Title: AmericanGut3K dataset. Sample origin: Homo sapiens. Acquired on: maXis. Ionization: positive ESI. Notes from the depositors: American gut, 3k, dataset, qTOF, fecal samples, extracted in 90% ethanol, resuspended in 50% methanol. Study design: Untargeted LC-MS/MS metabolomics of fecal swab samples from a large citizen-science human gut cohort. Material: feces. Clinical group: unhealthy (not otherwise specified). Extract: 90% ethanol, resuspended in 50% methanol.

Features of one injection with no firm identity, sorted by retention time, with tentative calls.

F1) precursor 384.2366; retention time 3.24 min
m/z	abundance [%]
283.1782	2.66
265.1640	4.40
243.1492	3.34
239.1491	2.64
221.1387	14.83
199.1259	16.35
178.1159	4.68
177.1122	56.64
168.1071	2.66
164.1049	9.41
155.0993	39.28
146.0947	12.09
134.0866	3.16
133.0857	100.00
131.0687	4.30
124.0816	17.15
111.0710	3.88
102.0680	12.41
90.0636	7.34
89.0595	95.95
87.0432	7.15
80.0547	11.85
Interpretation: Tentative composition C20H34NO6+. This scan alone may not settle the call. Estimated probability 0.85.
Peaks: 87.0432: C4H7O2+ | 89.0595: C4H9O2+ | 133.0857: C6H13O3+ | 177.1122: C8H17O4+ | 221.1387: C10H21O5+ (loss of C10H13NO) | 265.1640: C12H25O6+ (loss of C8H9N)

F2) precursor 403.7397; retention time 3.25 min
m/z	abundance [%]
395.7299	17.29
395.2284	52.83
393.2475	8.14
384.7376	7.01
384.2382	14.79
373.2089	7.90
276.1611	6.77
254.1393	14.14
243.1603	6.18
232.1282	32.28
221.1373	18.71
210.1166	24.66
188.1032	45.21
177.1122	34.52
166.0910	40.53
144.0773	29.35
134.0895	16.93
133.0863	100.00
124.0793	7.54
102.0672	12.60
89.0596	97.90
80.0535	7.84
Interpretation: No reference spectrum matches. No confident formula. Small ions: 133.0863 C6H13O3+, 89.0596 C4H9O2+. Commonly read as 133.0863 (polyethylene glycol unit), 89.0596 (polyethylene glycol unit), though other structures fit.

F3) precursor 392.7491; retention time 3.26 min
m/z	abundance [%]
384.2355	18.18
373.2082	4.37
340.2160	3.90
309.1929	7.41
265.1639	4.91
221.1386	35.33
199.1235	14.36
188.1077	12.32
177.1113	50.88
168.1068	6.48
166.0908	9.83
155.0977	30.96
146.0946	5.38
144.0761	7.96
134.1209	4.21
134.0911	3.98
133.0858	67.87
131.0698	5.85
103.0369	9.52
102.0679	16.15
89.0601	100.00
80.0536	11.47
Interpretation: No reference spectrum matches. No confident formula. Small ions: 144.0761 C5H10N3O2+, 133.0858 C6H13O3+, 131.0698 C6H11O3+, 89.0601 C4H9O2+. Commonly read as 133.0858 (polyethylene glycol unit), 89.0601 (polyethylene glycol unit), though other structures fit.

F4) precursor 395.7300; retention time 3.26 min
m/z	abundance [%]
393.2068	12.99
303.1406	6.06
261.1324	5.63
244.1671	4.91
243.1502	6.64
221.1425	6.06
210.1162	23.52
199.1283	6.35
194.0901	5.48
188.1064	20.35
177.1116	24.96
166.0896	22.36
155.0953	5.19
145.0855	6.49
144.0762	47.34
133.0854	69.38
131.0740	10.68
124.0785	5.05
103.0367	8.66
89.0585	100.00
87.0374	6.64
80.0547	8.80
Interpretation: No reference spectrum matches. No confident formula. Small ions: 145.0855 C7H13O3+, 144.0762 C5H10N3O2+, 133.0854 C6H13O3+. Commonly read as 133.0854 (polyethylene glycol unit), though other structures fit.

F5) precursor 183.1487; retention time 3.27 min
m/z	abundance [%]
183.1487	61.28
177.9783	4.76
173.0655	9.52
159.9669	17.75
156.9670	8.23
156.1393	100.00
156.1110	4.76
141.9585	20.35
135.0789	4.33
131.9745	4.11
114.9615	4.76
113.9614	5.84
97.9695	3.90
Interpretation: Composition C10H19N2O+; not identified further. This scan alone may not settle the call.

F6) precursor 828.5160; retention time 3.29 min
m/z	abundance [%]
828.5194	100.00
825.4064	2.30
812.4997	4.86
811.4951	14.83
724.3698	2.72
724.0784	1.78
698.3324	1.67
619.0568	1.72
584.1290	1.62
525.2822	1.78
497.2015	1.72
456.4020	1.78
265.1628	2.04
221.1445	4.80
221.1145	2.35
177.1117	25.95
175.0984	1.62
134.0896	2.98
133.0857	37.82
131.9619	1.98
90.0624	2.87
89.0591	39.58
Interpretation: Tentatively OCCOCCOCCOCCOCCOCCOCCOCCOCCOCCOCCOCCOCCOCCOCCOCCOCCOCCO (C36H74O19, [M+NH4]+). This scan alone may not settle the call. Estimated probability 0.66.
Ranked candidates for C36H74O19 [M+NH4]+: 0.66 OCCOCCOCCOCCOCCOCCOCCOCCOCCOCCOCCOCCOCCOCCOCCOCCOCCOCCO | 0.34 not listed
Peaks: 89.0591: C4H9O2+ | 133.0857: C6H13O3+ | 177.1117: C8H17O4+ | 828.5194: C36H78NO19+ (precursor)

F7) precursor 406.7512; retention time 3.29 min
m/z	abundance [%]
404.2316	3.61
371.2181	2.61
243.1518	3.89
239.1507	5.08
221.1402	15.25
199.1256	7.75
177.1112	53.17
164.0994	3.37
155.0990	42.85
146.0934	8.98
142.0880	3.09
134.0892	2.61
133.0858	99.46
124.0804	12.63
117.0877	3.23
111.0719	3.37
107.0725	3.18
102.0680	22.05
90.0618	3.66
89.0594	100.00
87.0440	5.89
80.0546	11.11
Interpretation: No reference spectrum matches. No confident formula. Small ions: 133.0858 C6H13O3+, 89.0594 C4H9O2+, 87.0440 C4H7O2+. Commonly read as 133.0858 (polyethylene glycol unit), 89.0594 (polyethylene glycol unit), though other structures fit.

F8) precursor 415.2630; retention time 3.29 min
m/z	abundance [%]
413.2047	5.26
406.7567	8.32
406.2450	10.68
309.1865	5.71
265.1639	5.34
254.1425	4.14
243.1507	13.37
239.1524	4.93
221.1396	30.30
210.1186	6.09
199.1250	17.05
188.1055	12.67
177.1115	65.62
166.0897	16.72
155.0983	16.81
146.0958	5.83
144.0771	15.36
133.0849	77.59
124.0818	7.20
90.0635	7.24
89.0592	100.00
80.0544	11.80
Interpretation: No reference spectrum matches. No confident formula. Small ions: 146.0958 C10H12N+, 89.0592 C4H9O2+. Commonly read as 89.0592 (polyethylene glycol unit), though other structures fit.

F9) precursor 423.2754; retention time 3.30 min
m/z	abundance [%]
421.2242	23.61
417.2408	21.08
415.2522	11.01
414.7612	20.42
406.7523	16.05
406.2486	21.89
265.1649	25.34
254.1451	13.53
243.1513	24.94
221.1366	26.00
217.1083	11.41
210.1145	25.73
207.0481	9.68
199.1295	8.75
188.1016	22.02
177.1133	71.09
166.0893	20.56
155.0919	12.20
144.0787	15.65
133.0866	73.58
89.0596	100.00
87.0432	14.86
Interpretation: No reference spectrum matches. No confident formula. Losses from the precursor: NH3 to 406.2486. Small ions: 89.0596 C4H9O2+. Commonly read as 89.0596 (polyethylene glycol unit), though other structures fit.

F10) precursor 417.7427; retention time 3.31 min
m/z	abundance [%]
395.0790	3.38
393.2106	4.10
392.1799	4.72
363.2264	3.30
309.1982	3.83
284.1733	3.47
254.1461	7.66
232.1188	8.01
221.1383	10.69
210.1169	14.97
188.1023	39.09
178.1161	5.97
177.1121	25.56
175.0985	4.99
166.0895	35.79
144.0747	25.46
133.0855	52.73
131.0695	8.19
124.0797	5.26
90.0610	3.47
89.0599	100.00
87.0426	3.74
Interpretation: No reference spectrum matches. No confident formula. Small ions: 133.0855 C6H13O3+, 89.0599 C4H9O2+. Commonly read as 133.0855 (polyethylene glycol unit), 89.0599 (polyethylene glycol unit), though other structures fit.

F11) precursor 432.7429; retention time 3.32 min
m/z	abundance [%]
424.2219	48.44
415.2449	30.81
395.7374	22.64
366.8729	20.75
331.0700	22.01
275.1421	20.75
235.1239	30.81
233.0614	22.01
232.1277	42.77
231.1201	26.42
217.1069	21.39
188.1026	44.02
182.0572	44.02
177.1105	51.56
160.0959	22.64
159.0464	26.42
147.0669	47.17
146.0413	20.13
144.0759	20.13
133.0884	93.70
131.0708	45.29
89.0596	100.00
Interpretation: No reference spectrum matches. No confident formula. Small ions: 89.0596 C4H9O2+. Commonly read as 89.0596 (polyethylene glycol unit), though other structures fit.

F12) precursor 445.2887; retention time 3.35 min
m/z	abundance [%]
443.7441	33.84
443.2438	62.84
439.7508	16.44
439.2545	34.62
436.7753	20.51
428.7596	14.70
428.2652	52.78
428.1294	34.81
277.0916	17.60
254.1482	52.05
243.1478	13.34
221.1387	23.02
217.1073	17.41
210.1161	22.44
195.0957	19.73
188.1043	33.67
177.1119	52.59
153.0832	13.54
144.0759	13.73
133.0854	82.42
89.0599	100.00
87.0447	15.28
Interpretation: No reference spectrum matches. No confident formula. Small ions: 133.0854 C6H13O3+, 89.0599 C4H9O2+. Commonly read as 133.0854 (polyethylene glycol unit), 89.0599 (polyethylene glycol unit), though other structures fit.

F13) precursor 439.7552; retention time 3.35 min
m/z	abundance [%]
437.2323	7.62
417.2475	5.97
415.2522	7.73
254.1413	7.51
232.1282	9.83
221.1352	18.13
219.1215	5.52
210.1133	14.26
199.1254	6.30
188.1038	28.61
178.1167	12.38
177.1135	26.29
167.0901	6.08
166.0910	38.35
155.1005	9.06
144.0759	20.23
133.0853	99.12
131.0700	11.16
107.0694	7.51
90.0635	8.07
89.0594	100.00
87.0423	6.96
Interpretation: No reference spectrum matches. No confident formula. Small ions: 131.0700 C6H11O3+, 89.0594 C4H9O2+. Commonly read as 89.0594 (polyethylene glycol unit), though other structures fit.

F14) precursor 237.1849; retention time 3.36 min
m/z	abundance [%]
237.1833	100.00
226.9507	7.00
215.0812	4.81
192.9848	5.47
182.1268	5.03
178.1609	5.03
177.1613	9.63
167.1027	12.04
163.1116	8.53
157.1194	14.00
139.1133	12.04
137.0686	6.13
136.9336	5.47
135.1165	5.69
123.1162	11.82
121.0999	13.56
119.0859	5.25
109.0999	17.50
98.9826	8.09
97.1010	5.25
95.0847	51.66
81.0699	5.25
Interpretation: Composition C15H25O2+; not identified further.

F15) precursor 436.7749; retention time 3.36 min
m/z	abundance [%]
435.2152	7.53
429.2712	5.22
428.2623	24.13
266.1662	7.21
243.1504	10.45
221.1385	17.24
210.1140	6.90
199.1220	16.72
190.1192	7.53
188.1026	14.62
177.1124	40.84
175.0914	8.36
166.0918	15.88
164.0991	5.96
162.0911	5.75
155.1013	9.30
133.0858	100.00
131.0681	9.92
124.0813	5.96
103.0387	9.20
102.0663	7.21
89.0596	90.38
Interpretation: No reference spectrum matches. No confident formula. Small ions: 133.0858 C6H13O3+, 103.0387 C4H7O3+, 102.0663 C3H8N3O+, 89.0596 C4H9O2+. Commonly read as 133.0858 (polyethylene glycol unit), 89.0596 (polyethylene glycol unit), though other structures fit.
